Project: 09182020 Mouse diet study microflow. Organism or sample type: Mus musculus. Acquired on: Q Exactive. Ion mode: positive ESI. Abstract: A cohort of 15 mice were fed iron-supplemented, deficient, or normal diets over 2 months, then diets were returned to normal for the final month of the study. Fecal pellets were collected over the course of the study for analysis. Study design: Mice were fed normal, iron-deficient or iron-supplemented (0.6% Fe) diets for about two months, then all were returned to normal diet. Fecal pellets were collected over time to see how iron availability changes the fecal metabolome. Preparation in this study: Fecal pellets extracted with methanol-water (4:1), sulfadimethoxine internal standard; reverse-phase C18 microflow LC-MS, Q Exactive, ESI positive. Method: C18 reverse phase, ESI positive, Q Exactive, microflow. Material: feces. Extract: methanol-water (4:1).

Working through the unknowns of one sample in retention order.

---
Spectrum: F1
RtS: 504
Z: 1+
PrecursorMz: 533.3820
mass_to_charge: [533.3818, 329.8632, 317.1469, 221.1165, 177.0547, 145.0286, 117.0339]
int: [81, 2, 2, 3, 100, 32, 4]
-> [M+H]+ of C32H52O6; probably COc1cc(C=CC(=O)OCCCCCCCCCCCCCCCCCCCCCC(=O)O)ccc1O or a near isomer. Class: Cinnamic acids and derivatives.
Structure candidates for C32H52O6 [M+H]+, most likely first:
0.71 COc1cc(C=CC(=O)OCCCCCCCCCCCCCCCCCCCCCC(=O)O)ccc1O
0.29 none of these
Peaks:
533.3818 C32H53O6+ precursor
177.0547 C10H9O3+
145.0286 C9H5O2+

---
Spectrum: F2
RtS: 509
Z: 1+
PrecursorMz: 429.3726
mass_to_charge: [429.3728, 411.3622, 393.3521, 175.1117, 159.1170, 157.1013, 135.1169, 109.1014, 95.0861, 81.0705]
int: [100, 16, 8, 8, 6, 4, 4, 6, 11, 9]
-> [M+H]+ of C29H48O2; a weak lead is CCC(CCC(C)C1CCC2C3C(=O)C=C4CC(O)CCC4(C)C3CCC12C)C(C)C or something close to it. Class: Steroids and steroid derivatives.
Structure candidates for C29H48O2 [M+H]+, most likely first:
0.24 CCC(CCC(C)C1CCC2C3C(=O)C=C4CC(O)CCC4(C)C3CCC12C)C(C)C
0.10 6alpha-hydroxystigmast-4-en-3-one, CCC(CCC(C)C1CCC2C3CC(O)C4=CC(=O)CCC4(C)C3CCC12C)C(C)C
0.05 CCC(CCC(C)C1CCC2C3C(C=O)=C4CC(O)CCC4(C)C3CCC12C)C(C)C
0.61 none of these
Peaks:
429.3728 C29H49O2+ precursor
411.3622 C29H47O+
393.3521 C29H45+
175.1117 C12H15O+
159.1170 C12H15+
157.1013 C12H13+
135.1169 C10H15+
109.1014 C8H13+
95.0861 C7H11+
81.0705 C6H9+

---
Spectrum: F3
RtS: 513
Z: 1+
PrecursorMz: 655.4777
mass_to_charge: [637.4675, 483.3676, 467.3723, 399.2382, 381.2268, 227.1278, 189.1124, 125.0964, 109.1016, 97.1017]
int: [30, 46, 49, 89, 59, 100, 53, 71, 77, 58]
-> Tentative composition C37H67O9+.
Peaks:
637.4675 C37H65O8+
399.2382 C21H35O7+
227.1278 C12H19O4+
189.1124 C9H17O4+
125.0964 C8H13O+
109.1016 C8H13+
97.1017 C7H13+

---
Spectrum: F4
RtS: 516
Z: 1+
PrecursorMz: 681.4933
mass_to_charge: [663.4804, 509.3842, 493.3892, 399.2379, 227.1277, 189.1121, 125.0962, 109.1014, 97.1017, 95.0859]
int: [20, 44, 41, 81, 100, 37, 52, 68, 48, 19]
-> Tentative composition C39H69O9+.
Peaks:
509.3842 C30H53O6+
493.3892 C30H53O5+
399.2379 C21H35O7+
227.1277 C12H19O4+
189.1121 C9H17O4+
125.0962 C8H13O+
109.1014 C8H13+
97.1017 C7H13+
95.0859 C7H11+

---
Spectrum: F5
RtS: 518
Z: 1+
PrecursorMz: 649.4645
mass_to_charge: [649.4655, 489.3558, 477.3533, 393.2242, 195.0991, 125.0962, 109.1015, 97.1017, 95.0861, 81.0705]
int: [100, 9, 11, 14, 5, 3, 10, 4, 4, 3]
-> C36H66NaO8+; most likely C36H66O8 as [M+Na]+. No structure assigned.
Peaks:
649.4655 C36H66NaO8+ precursor
489.3558 C28H50NaO5+
195.0991 C9H16NaO3+
125.0962 C8H13O+
109.1015 C8H13+
97.1017 C7H13+
95.0861 C7H11+
81.0705 C6H9+

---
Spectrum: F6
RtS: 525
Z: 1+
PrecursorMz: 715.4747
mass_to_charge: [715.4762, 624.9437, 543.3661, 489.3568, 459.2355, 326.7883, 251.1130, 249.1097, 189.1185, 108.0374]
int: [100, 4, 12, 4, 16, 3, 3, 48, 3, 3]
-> Ranked ion formulas (unconfirmed): C40H68NaO9+ (score 0.52, explains 75%). If right, neutral C40H68O9, [M+Na]+. Under C40H68NaO9+: peaks explained: 543.3661 C31H52NaO6+, 489.3568 C28H50NaO5+, 459.2355 C24H36NaO7+, 249.1097 C12H18NaO4+.

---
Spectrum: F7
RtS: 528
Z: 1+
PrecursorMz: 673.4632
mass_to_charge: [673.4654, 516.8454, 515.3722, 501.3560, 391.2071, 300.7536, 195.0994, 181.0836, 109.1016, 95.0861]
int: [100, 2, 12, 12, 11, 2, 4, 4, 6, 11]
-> Fragments with one fitting formula: 109.1016 C8H13+, 95.0861 C7H11+.

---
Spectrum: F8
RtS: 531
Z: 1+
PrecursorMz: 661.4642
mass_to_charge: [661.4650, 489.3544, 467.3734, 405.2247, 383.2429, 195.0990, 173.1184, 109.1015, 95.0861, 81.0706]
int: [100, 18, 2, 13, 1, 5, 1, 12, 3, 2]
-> Composition C37H66NaO8+; not identified further. Class: Glycerolipids.
Peaks:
661.4650 C37H66NaO8+ precursor
467.3734 C28H51O5+
405.2247 C21H34NaO6+
383.2429 C21H35O6+
195.0990 C9H16NaO3+
173.1184 C9H17O3+
109.1015 C8H13+
95.0861 C7H11+
81.0706 C6H9+

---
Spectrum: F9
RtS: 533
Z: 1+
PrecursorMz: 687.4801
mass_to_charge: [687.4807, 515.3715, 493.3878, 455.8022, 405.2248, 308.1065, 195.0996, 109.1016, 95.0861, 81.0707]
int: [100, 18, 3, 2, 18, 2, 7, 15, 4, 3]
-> Tentative composition C39H68NaO8+.
Peaks:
687.4807 C39H68NaO8+ precursor
515.3715 C30H52NaO5+
493.3878 C28H54NaO5+
405.2248 C21H34NaO6+
195.0996 C9H16NaO3+
109.1016 C8H13+
95.0861 C7H11+
81.0707 C6H9+

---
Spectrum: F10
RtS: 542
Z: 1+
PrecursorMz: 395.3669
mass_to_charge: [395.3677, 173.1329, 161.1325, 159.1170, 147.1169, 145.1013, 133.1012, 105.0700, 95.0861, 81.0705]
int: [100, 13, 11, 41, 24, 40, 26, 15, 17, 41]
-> Tentative composition C29H47+. Class: Steroids and steroid derivatives.
Structure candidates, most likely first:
0.19 Ikshusterol, CCC(CCC(C)C1CCC2C3C(O)C=C4CC(O)CCC4(C)C3CCC12C)C(C)C as [M+H-2H2O]+
0.04 Stigmast-4-ene-3,6-diol, CCC(CCC(C)C1CCC2C3CC(O)C4=CC(O)CCC4(C)C3CCC12C)C(C)C as [M+H-2H2O]+
0.04 CCC(CCC(C)C1CCC2C3C=CC4=CC=CCC4(C)C3CCC12C)C(C)C as [M+H]+
0.73 none of these
Peaks:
395.3677 C29H47+ precursor
173.1329 C13H17+
161.1325 C12H17+
159.1170 C12H15+
147.1169 C11H15+
145.1013 C11H13+
133.1012 C10H13+
105.0700 C8H9+
95.0861 C7H11+
81.0705 C6H9+
